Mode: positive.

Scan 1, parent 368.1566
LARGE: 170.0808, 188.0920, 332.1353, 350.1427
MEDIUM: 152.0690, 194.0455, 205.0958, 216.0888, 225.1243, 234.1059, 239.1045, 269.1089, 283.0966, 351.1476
Mass differences fit 2 H2O to 332.1353, C6H12O6 to 188.0920. RT 165 s.

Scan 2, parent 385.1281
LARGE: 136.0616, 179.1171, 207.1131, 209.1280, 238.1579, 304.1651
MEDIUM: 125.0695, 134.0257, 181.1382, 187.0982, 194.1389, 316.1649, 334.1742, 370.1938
[M+H]+ of C14H20N6O5S, probably S-adenosylhomocysteine, Nc1ncnc2c1ncn2C1OC(CSCCC(N)C(=O)O)C(O)C1O. Estimated probability 0.70. RT 300 s.
Assigned peaks: 209.1280 C11H17N2O2+; 207.1131 C11H15N2O2+; 179.1171 C10H15N2O+
Possible structures for C14H20N6O5S [M+H]+ (probability): S-adenosylhomocysteine, Nc1ncnc2c1ncn2C1OC(CSCCC(N)C(=O)O)C(O)C1O: 0.70; other: 0.30

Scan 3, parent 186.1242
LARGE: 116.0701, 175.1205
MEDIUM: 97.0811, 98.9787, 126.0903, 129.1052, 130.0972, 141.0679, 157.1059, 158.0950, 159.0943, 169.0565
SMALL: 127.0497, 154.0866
Low-mass fragments fit 116.0701 C5H10NO2+. RT 129 s.

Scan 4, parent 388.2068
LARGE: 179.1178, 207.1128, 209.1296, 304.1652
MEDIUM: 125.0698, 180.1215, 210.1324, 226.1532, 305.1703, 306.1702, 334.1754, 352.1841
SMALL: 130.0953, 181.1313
Mass differences fit 2 H2O to 352.1841, 3 H2O to 334.1754. Ranked ion formulas (unconfirmed): C17H30N3O7+ (85% of fragment height). RT 235 s.

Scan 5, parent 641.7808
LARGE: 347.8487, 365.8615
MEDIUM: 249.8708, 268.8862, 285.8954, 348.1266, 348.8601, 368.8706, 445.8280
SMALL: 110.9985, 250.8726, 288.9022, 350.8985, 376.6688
Reads as inorganic or metal-containing ion. Estimated probability 0.80. RT 295 s.

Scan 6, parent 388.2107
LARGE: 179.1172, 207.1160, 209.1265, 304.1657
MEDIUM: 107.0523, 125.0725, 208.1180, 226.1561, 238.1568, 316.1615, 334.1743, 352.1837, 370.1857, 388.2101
Mass differences fit C6H10O5 to 226.1561. Low-mass fragments fit 125.0725 C6H9N2O+. RT 288 s.

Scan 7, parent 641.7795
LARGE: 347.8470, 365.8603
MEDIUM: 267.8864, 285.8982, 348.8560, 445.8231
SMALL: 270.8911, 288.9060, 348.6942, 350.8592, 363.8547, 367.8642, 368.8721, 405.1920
Reads as inorganic or metal-containing ion. Estimated probability 0.80. RT 293 s.

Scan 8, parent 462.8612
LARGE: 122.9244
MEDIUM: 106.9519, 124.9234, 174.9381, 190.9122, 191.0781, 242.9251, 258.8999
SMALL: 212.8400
Reads as inorganic or metal-containing ion. Estimated probability 0.80. RT 74 s.

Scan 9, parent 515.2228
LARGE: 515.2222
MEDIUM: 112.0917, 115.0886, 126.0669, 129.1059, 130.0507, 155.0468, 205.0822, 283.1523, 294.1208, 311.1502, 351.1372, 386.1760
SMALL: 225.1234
Mass differences fit C5H7NO3 to 386.1760. RT 175 s.

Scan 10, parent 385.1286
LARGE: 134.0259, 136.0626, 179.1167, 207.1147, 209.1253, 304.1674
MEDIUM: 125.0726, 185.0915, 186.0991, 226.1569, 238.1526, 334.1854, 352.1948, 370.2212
Tentatively S-adenosylhomocysteine, Nc1ncnc2c1ncn2C1OC(CSCCC(N)C(=O)O)C(O)C1O (C14H20N6O5S, [M+H]+). Estimated probability 0.70. RT 297 s.
Assigned peaks: 238.1526 C12H20N3O2+; 226.1569 C11H20N3O2+; 209.1253 C6H17N4O4+; 186.0991 C6H12N5O2+; 185.0915 C8H13N2O3+; 179.1167 C10H15N2O+; 136.0626 C5H6N5+; 134.0259 C4H8NO2S+; 125.0726 C6H9N2O+
Possible structures for C14H20N6O5S [M+H]+ (probability): S-adenosylhomocysteine, Nc1ncnc2c1ncn2C1OC(CSCCC(N)C(=O)O)C(O)C1O: 0.70; other: 0.30

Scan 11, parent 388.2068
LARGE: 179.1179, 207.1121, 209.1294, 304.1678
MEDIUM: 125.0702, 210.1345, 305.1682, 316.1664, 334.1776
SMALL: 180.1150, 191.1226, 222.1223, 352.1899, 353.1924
Mass differences fit 3 H2O to 334.1776. Ranked ion formulas (unconfirmed): C17H30N3O7+ (92% of fragment height). RT 236 s.

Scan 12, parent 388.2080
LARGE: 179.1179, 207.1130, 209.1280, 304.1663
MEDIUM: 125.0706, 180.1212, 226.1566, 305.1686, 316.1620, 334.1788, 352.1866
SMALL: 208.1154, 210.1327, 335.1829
Mass differences fit 2 H2O to 352.1866, 3 H2O to 334.1788, C6H10O5 to 226.1566. Ranked ion formulas (unconfirmed): C17H30N3O7+ (92% of fragment height). RT 241 s.

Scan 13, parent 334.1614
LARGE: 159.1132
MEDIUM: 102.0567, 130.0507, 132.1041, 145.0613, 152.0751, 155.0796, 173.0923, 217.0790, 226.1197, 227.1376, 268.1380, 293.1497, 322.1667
Low-mass fragments fit 102.0567 C4H8NO2+. RT 202 s.

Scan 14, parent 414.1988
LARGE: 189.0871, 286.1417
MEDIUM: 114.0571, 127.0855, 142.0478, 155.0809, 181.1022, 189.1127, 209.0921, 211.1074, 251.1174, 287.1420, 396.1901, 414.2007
Mass differences fit H2O to 396.1901. RT 245 s.

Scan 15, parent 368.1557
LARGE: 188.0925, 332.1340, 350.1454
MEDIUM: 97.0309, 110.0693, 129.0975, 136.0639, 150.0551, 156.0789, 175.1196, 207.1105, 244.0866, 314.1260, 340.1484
Mass differences fit H2O to 350.1454, 2 H2O to 332.1340, 3 H2O to 314.1260, C6H12O6 to 188.0925. RT 161 s.

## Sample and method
Organism listed for the study: Colostethus panamansis
Acquired on: maXis
Sample metadata: extract: ethyl acetate; medium: R2A broth; setting: dorsal skin
Study: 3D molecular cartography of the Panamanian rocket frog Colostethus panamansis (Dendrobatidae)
